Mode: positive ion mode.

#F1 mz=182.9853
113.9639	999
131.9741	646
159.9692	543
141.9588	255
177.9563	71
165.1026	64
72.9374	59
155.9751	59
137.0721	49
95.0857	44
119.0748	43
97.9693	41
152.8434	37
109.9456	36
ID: Reads as inorganic or metal-containing ion. Confidence 0.80. tR 14.3 min. Collision energy 30.

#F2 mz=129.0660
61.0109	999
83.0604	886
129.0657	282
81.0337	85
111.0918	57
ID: Best ion formula, uncertain: C5H9N2O2+. The spectrum may be mixed. tR 14.3 min. Collision energy 30.

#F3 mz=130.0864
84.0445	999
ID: [M+H]+ of C6H11NO2; best candidate, uncertain: Pipecolic acid, O=C(O)C1CCCCN1. Likely class: Carboxylic acids and derivatives. Confidence 0.65. The spectrum may be mixed. tR 14.3 min. Collision energy 30.
Peak assignments: 84.0445 = C4H6NO+ (C2H6O lost)
Structure candidates for C6H11NO2 [M+H]+, most likely first: Pipecolic acid, O=C(O)C1CCCCN1 (65%); other (35%)

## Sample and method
Species: Arabidopsis thaliana
Mass spectrometer: Thermo Q Exactive HF hybrid Orbitrap
Sample: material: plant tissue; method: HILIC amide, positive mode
Data set: Arabidopsis Nit1 knockout metabolomics
Accession: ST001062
